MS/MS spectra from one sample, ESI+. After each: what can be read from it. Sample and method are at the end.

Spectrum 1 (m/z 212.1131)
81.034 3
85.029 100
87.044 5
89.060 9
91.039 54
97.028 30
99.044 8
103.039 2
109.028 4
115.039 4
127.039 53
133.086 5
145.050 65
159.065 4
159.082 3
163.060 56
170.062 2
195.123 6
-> [M+NH4]+ of C7H14O6; a weak lead is Methyl beta-galactoside, COC1OC(CO)C(O)C(O)C1O or something close to it. Class: Organooxygen compounds. (p = 0.51). Elutes at 46 s.
Possible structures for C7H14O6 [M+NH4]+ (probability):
  0.51 Methyl beta-galactoside, COC1OC(CO)C(O)C(O)C1O
  0.11 1-(5-hydroxy-4-methoxy-1,3-dioxan-2-yl)ethane-1,2-diol, COC1OC(C(O)CO)OCC1O
  0.38 not listed
Assigned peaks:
  85.029 C4H5O2+ (loss of C3H13NO4)
  87.044 C4H7O2+ (loss of C3H11NO4)
  89.060 C4H9O2+ (loss of C3H9NO4)
  91.039 C3H7O3+ (loss of C4H11NO3)
  97.028 C5H5O2+ (loss of C2H13NO4)
  99.044 C5H7O2+ (loss of C2H11NO4)
  127.039 C6H7O3+ (loss of CH11NO3)
  133.086 C6H13O3+ (loss of CH5NO3)
  145.050 C6H9O4+ (loss of CH9NO2)
  163.060 C6H11O5+ (loss of CH7NO)

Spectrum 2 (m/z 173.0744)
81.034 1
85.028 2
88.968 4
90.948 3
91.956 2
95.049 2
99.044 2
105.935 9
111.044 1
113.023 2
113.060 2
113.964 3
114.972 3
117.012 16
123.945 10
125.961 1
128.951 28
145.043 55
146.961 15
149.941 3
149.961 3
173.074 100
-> Ion C7H13N2OS+, likely [M+H]+ of C7H12N2OS; structure open. This scan alone may not settle the call. (p = 0.89). Elutes at 51 s.
Assigned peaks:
  117.012 C3H5N2OS+ (loss of C4H8)
  145.043 C5H9N2OS+ (loss of C2H4)
  173.074 precursor

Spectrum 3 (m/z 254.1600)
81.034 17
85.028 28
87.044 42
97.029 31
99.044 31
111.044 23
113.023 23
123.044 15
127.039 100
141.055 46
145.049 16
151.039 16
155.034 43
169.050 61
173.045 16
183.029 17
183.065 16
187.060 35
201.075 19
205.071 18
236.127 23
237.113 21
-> Ion C10H24NO6+, likely [M+NH4]+ of C10H20O6; structure open. This scan alone may not settle the call. (p = 0.86). Elutes at 53 s.
Assigned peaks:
  81.034 C5H5O+ (loss of C5H19NO5)
  85.028 C4H5O2+ (loss of C6H19NO4)
  87.044 C4H7O2+ (loss of C6H17NO4)
  97.029 C5H5O2+ (loss of C5H19NO4)
  99.044 C5H7O2+ (loss of C5H17NO4)
  111.044 C6H7O2+ (loss of C4H17NO4)
  113.023 C5H5O3+ (loss of C5H19NO3)
  123.044 C7H7O2+ (loss of C3H17NO4)
  127.039 C6H7O3+ (loss of C4H17NO3)
  141.055 C7H9O3+ (loss of C3H15NO3)

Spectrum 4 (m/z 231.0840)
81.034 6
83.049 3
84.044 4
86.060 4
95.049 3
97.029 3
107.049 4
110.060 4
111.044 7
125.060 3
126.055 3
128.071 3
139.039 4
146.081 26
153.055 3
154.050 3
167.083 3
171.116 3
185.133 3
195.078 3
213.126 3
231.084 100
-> Ion formula probably C8H16NaO6+. Elutes at 53 s.

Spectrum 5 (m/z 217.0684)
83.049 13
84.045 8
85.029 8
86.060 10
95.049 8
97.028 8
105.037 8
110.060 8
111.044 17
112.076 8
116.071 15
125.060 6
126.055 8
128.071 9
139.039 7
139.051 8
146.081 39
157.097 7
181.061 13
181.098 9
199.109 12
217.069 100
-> Ion formula probably C7H14NaO6+. Elutes at 53 s.

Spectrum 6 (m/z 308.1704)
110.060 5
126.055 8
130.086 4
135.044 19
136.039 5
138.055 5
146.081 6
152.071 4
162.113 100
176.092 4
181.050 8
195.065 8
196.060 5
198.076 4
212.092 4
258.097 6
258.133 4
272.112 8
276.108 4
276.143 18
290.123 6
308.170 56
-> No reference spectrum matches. Tentative formulas, best first: C13H26NO7+ (60% of fragment height). Neutral losses: CH4O to 276.143, C6H10O4 to 162.113. Small ions: 162.113 C7H16NO3+, 146.081 C6H12NO3+. Elutes at 54 s.

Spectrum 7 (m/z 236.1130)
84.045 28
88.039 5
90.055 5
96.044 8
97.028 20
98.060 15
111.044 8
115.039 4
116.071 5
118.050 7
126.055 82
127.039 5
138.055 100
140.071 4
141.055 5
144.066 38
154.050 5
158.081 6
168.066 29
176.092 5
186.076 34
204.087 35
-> Likely Methyl 2-acetamido-2-deoxy-glucopyranoside, COC1OC(CO)C(O)C(O)C1NC(C)=O or a close isomer (C9H17NO6, [M+H]+). Class: Organooxygen compounds. (p = 0.77). Elutes at 58 s.
Assigned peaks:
  84.045 C4H6NO+ (loss of C5H12O5)
  88.039 C3H6NO2+ (loss of C6H12O4)
  90.055 C3H8NO2+ (loss of C6H10O4)
  96.044 C5H6NO+ (loss of C4H12O5)
  97.028 C5H5O2+ (loss of C4H13NO4)
  98.060 C5H8NO+ (loss of C4H10O5)
  111.044 C6H7O2+ (loss of C3H11NO4)
  115.039 C5H7O3+ (loss of C4H11NO3)
  116.071 C5H10NO2+ (loss of C4H8O4)
  118.050 C4H8NO3+ (loss of C5H10O3)
  126.055 C6H8NO2+ (loss of C3H10O4)
  127.039 C6H7O3+ (loss of C3H11NO3)
  138.055 C7H8NO2+ (loss of C2H10O4)
  140.071 C7H10NO2+ (loss of C2H8O4)
  141.055 C7H9O3+ (loss of C2H9NO3)
  144.066 C6H10NO3+ (loss of C3H8O3)
  154.050 C7H8NO3+ (loss of C2H10O3)
  158.081 C7H12NO3+ (loss of C2H6O3)
  168.066 C8H10NO3+ (loss of CH8O3)
  176.092 C7H14NO4+ (loss of C2H4O2)
  186.076 C8H12NO4+ (loss of CH6O2)
  204.087 C8H14NO5+ (loss of CH4O)

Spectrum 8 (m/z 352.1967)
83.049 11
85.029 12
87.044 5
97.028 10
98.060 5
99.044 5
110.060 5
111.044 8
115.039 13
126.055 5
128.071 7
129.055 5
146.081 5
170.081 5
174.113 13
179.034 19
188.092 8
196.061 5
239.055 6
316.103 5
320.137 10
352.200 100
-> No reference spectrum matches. No formula scored well. Small ions: 174.113 C8H16NO3+, 146.081 C6H12NO3+, 129.055 C6H9O3+, 128.071 C6H10NO2+, 126.055 C6H8NO2+, 115.039 C5H7O3+, 111.044 C6H7O2+, 110.060 C6H8NO+, 99.044 C5H7O2+, 98.060 C5H8NO+, 97.028 C5H5O2+, 87.044 C4H7O2+, 85.029 C4H5O2+, 83.049 C5H7O+. Elutes at 58 s.

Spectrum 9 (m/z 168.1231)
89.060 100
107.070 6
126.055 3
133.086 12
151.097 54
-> [M+NH4]+ of C6H14O4, probably Triethylene glycol, OCCOCCOCCO. Class: Organooxygen compounds. (p = 0.81). Elutes at 59 s.
Possible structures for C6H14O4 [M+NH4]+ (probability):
  0.81 Triethylene glycol, OCCOCCOCCO
  0.19 not listed
Assigned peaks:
  89.060 C4H9O2+ (piece *CCOCCO)
  107.070 C4H11O3+ (piece *OCCOCCO)
  133.086 C6H13O3+ (loss of H2O + NH3)
  151.097 C6H15O4+ (loss of NH3)

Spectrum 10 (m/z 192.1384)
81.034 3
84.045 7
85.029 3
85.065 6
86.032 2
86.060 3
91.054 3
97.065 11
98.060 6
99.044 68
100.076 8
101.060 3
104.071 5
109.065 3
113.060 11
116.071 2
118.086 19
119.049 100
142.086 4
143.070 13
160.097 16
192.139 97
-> The ion is C12H18NO+. Elutes at 60 s.

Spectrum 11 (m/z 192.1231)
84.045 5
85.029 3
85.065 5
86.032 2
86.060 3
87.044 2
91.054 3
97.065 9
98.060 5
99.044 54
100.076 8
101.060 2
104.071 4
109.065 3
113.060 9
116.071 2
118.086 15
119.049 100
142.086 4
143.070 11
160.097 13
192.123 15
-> Ion C8H18NO4+, likely [M+H]+ of C8H17NO4; structure open. Elutes at 61 s.

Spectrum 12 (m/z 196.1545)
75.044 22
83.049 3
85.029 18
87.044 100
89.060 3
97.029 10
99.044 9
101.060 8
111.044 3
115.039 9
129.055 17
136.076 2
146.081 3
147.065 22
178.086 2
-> Ion C8H22NO4+, likely [M+NH4]+ of C8H18O4; structure open. (p = 0.85). Elutes at 62 s.
Assigned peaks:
  75.044 C3H7O2+ (loss of C5H15NO2)
  85.029 C4H5O2+ (loss of C4H17NO2)
  87.044 C4H7O2+ (loss of C4H15NO2)
  99.044 C5H7O2+ (loss of C3H15NO2)
  101.060 C5H9O2+ (loss of C3H13NO2)

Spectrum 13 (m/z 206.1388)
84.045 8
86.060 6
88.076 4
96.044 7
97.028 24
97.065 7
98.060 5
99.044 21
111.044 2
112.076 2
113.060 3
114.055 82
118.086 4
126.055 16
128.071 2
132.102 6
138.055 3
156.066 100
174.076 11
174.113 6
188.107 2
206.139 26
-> The ion is C9H20NO4+. Much of the strong signal is not assigned to this ion. Elutes at 67 s.

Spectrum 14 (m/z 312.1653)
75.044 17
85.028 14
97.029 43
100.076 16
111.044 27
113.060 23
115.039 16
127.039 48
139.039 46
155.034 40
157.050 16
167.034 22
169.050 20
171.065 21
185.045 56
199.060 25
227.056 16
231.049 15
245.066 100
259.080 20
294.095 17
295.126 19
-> Ion formula probably C12H26NO8+. This ion alone may not settle the call. (p = 0.86). Elutes at 87 s.
Assigned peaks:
  75.044 C3H7O2+
  85.028 C4H5O2+
  97.029 C5H5O2+
  100.076 C5H10NO+
  111.044 C6H7O2+
  113.060 C6H9O2+ (loss of C6H17NO6)
  115.039 C5H7O3+ (loss of C7H19NO5)
  127.039 C6H7O3+ (loss of C6H19NO5)
  139.039 C7H7O3+ (loss of C5H19NO5)
  155.034 C7H7O4+ (loss of C5H19NO4)
  157.050 C7H9O4+ (loss of C5H17NO4)
  167.034 C8H7O4+ (loss of C4H19NO4)
  169.050 C8H9O4+ (loss of C4H17NO4)
  171.065 C8H11O4+ (loss of C4H15NO4)
  199.060 C9H11O5+ (loss of C3H15NO3)

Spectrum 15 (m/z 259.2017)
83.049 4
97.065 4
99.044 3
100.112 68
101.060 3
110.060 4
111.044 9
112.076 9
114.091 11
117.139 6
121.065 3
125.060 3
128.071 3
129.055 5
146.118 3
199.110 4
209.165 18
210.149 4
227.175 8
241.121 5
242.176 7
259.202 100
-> [M+H]+ of C13H26N2O3; a weak lead is 7-(6-aminohexylamino)-7-oxoheptanoic acid, NCCCCCCNC(=O)CCCCCC(=O)O or something close to it. Class: Fatty Acyls. (p = 0.52). Elutes at 96 s.
Possible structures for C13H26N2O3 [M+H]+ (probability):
  0.27 7-(6-aminohexylamino)-7-oxoheptanoic acid, NCCCCCCNC(=O)CCCCCC(=O)O
  0.03 methyl 6-(6-aminohexylamino)-6-oxohexanoate, COC(=O)CCCCC(=O)NCCCCCCN
  0.70 not listed
Assigned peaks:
  83.049 C5H7O+ (loss of C8H20N2O2)
  97.065 C6H9O+ (loss of C7H18N2O2)
  99.044 C5H7O2+ (loss of C8H20N2O)
  100.112 C6H14N+ (loss of C7H13NO3)
  101.060 C5H9O2+ (loss of C8H18N2O)
  110.060 C6H8NO+ (loss of C7H19NO2)
  111.044 C6H7O2+ (loss of C7H20N2O)
  112.076 C6H10NO+ (loss of C7H17NO2)
  114.091 C6H12NO+ (loss of C7H15NO2)
  117.139 C6H17N2+ (loss of C7H10O3)
  121.065 C8H9O+ (loss of C5H18N2O2)
  125.060 C7H9O2+ (loss of C6H18N2O)
  128.071 C6H10NO2+ (loss of C7H17NO)
  129.055 C6H9O3+ (loss of C7H18N2)
  146.118 C7H16NO2+ (loss of C6H11NO)
  209.165 C12H21N2O+ (loss of CH6O2)
  210.149 C12H20NO2+ (loss of CH7NO)
  227.175 C12H23N2O2+ (loss of CH4O)
  242.176 C13H24NO3+ (loss of NH3)
  259.202 precursor

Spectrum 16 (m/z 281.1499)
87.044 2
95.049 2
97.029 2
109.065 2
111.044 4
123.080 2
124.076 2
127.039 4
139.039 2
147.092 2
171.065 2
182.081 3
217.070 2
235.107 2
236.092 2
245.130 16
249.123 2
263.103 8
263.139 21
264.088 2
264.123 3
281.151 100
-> The ion is C14H21N2O4+. This scan alone may not settle the call. (p = 0.95). Elutes at 96 s.
Assigned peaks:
  87.044 C4H7O2+ (loss of C10H14N2O2)
  95.049 C6H7O+ (loss of C8H14N2O3)
  97.029 C5H5O2+ (loss of C9H16N2O2)
  109.065 C7H9O+ (loss of C7H12N2O3)
  111.044 C6H7O2+ (loss of C8H14N2O2)
  123.080 C8H11O+ (loss of C6H10N2O3)
  124.076 C7H10NO+ (loss of C7H11NO3)
  127.039 C6H7O3+ (loss of C8H14N2O)
  139.039 C7H7O3+ (loss of C7H14N2O)
  147.092 C9H11N2+ (loss of C5H10O4)
  171.065 C8H11O4+ (loss of C6H10N2)
  182.081 C9H12NO3+ (loss of C5H9NO)
  236.092 C12H14NO4+ (loss of C2H7N)
  245.130 C14H17N2O2+ (loss of 2 H2O)
  249.123 C13H17N2O3+ (loss of CH4O)
  263.139 C14H19N2O3+ (loss of H2O)
  264.123 C14H18NO4+ (loss of NH3)
  281.151 precursor

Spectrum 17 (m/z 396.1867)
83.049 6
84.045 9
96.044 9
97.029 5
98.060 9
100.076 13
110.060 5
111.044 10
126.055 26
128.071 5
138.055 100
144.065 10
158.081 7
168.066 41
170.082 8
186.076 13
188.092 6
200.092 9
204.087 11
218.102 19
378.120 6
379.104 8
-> [M+H]+ of C16H29NO10; a weak lead is COC1OC(C)C(OC2OC(CO)C(O)C(OC)C2NC(C)=O)C(O)C1O or something close to it. Class: Organooxygen compounds. (p = 0.51). Elutes at 100 s.
Assigned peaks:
  83.049 C5H7O+
  84.045 C4H6NO+
  96.044 C5H6NO+
  97.029 C5H5O2+
  98.060 C5H8NO+
  100.076 C5H10NO+
  110.060 C6H8NO+
  111.044 C6H7O2+
  126.055 C6H8NO2+
  128.071 C6H10NO2+
  138.055 C7H8NO2+
  144.065 C6H10NO3+
  158.081 C7H12NO3+
  168.066 C8H10NO3+
  170.082 C8H12NO3+
  186.076 C8H12NO4+
  188.092 C8H14NO4+
  200.092 C9H14NO4+ (loss of C7H16O6)
  204.087 C8H14NO5+ (loss of C8H16O5)
  218.102 C9H16NO5+ (loss of C7H14O5)

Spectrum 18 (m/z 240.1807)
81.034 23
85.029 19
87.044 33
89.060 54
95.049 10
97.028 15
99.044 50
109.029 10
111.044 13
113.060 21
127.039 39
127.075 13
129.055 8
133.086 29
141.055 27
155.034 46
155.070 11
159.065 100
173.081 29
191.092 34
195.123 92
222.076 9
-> Ion C10H26NO5+, likely [M+NH4]+ of C10H22O5; structure open. (p = 0.90). Elutes at 105 s.
Assigned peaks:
  81.034 C5H5O+ (loss of C5H21NO4)
  85.029 C4H5O2+ (loss of C6H21NO3)
  87.044 C4H7O2+ (loss of C6H19NO3)
  89.060 C4H9O2+ (loss of C6H17NO3)
  95.049 C6H7O+ (loss of C4H19NO4)
  97.028 C5H5O2+ (loss of C5H21NO3)
  99.044 C5H7O2+ (loss of C5H19NO3)
  111.044 C6H7O2+ (loss of C4H19NO3)
  113.060 C6H9O2+ (loss of C4H17NO3)
  127.075 C7H11O2+ (loss of C3H15NO3)
  129.055 C6H9O3+ (loss of C4H17NO2)
  195.123 C8H19O5+ (loss of C2H7N)

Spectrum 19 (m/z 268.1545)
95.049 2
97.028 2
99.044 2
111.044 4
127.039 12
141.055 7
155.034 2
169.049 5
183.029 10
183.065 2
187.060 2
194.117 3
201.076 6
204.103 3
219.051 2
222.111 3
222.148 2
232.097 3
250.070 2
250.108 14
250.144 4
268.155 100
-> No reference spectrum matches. No formula scored well. Neutral losses: H2O to 250.144, CH2O2 to 222.148. Small ions: 155.034 C7H7O4+, 141.055 C7H9O3+, 127.039 C6H7O3+, 111.044 C6H7O2+, 99.044 C5H7O2+, 97.028 C5H5O2+, 95.049 C6H7O+. Elutes at 109 s.

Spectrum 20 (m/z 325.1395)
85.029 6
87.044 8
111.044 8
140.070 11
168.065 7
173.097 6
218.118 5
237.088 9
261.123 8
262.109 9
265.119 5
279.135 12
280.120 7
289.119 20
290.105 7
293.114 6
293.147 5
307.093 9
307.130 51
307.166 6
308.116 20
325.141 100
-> Ion C15H21N2O6+, likely [M+H]+ of C15H20N2O6; structure open. (p = 0.88). Elutes at 119 s.
Assigned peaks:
  85.029 C4H5O2+
  87.044 C4H7O2+
  111.044 C6H7O2+
  140.070 C7H10NO2+ (loss of C8H11NO4)
  168.065 C8H10NO3+ (loss of C7H11NO3)
  173.097 C12H13O+ (loss of C3H8N2O5)
  218.118 C13H16NO2+ (loss of C2H5NO4)
  237.088 C11H13N2O4+ (loss of C4H8O2)
  261.123 C14H17N2O3+ (loss of CH2O2 + H2O)
  262.109 C14H16NO4+ (loss of CH5NO2)
  265.119 C13H17N2O4+ (loss of C2H4O2)
  279.135 C14H19N2O4+ (loss of CH2O2)
  289.119 C15H17N2O4+ (loss of 2 H2O)
  293.114 C14H17N2O5+ (loss of CH4O)
  325.141 precursor

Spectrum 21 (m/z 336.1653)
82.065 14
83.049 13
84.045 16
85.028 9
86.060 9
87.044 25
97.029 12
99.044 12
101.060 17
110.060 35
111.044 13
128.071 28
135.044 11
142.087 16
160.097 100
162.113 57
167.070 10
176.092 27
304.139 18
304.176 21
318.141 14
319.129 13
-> Ion C14H26NO8+, likely [M+H]+ of C14H25NO8; structure open. (p = 0.71). Elutes at 119 s.
Assigned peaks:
  82.065 C5H8N+
  83.049 C5H7O+
  84.045 C4H6NO+
  85.028 C4H5O2+
  86.060 C4H8NO+
  87.044 C4H7O2+
  97.029 C5H5O2+
  99.044 C5H7O2+
  101.060 C5H9O2+
  110.060 C6H8NO+
  111.044 C6H7O2+
  128.071 C6H10NO2+
  135.044 C8H7O2+
  142.087 C7H12NO2+ (loss of C7H14O6)
  160.097 C7H14NO3+ (loss of C7H12O5)
  162.113 C7H16NO3+ (loss of C7H10O5)
  167.070 C9H11O3+ (loss of C5H15NO5)
  176.092 C7H14NO4+ (loss of C7H12O4)
  304.139 C13H22NO7+ (loss of CH4O)

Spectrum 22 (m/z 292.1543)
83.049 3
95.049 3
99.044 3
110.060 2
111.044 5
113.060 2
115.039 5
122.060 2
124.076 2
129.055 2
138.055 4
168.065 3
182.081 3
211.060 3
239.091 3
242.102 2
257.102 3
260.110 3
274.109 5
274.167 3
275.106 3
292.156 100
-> Ion C16H22NO4+, likely [M+H]+ of C16H21NO4; structure open. This scan alone may not settle the call. (p = 0.72). Elutes at 121 s.
Possible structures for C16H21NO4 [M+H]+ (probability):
  0.12 COc1ccc(NC(=O)CC2(CC(=O)O)CCCC2)cc1
  0.07 COc1cccc(NC(=O)CC2(CC(=O)O)CCCC2)c1
  0.04 Cc1cc(NC(=O)CC2(CC(=O)O)CCCC2)ccc1O
  0.77 not listed
Assigned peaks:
  83.049 C5H7O+
  95.049 C6H7O+ (loss of C10H15NO3)
  99.044 C5H7O2+ (loss of C11H15NO2)
  110.060 C6H8NO+ (loss of C10H14O3)
  111.044 C6H7O2+ (loss of C10H15NO2)
  113.060 C6H9O2+ (loss of C10H13NO2)
  115.039 C5H7O3+ (loss of C11H15NO)
  122.060 C7H8NO+ (loss of C9H14O3)
  124.076 C7H10NO+ (loss of C9H12O3)
  129.055 C6H9O3+ (loss of C10H13NO)
  138.055 C7H8NO2+ (loss of C9H14O2)
  168.065 C8H10NO3+ (loss of C8H12O)
  182.081 C9H12NO3+ (loss of C7H10O)
  292.156 precursor

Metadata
Source given for the study: environmental samples
Acquired on: Q Exactive
Preparation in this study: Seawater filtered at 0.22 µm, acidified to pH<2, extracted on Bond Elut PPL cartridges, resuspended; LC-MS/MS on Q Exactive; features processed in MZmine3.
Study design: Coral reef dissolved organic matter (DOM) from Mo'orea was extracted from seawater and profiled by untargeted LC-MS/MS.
Material: seawater DOM (PPL extract)
Method: Q Exactive LC-MS/MS, PPL extract
Setting: coral reef, Mo'orea
Data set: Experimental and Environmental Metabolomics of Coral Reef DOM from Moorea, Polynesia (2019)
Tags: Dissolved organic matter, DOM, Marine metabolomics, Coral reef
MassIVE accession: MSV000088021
